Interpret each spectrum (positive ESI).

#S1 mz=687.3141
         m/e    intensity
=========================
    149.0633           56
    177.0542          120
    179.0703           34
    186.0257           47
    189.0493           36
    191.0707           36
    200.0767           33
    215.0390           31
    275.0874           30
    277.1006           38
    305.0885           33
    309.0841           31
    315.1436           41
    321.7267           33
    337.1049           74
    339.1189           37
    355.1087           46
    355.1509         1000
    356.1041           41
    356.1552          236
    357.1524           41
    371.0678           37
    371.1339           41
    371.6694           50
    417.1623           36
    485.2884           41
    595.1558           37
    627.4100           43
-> Best ion formula, uncertain: C38H48NaO10+. Retention time: 4.4 min.
Fragment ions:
  177.0542 = C10H9O3+
  315.1436 = C15H23O7+
  337.1049 = C18H18NaO5+
  355.1509 = C19H24NaO5+
  357.1524 = C15H26NaO8+
  371.1339 = C17H23O9+

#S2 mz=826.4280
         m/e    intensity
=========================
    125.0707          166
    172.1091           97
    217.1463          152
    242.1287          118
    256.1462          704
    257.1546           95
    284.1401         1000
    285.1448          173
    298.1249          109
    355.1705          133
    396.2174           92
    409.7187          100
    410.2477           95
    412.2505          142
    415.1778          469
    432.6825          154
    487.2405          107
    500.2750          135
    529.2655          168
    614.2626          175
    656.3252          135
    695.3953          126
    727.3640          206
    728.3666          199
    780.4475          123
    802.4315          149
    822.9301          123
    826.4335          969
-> Fragments with one fitting formula: 125.0707 C6H9N2O+. Retention time: 4.7 min.

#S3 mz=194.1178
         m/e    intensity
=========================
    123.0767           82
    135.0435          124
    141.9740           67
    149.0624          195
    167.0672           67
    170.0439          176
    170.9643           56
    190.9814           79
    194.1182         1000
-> Best ion formula, uncertain: C11H16NO2+. Retention time: 5.9 min.

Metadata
Source: Citrus sinensis
Acquired on: maXis 4G
Preparation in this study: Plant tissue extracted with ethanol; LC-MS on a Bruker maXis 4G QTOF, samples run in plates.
Run details: strain: Ruby Red; material: Budwood; hlb disease rating: 4; genotype: rootstock: 897 (Cleo x Flying Dragon Trifoliate); health: Sick
Study: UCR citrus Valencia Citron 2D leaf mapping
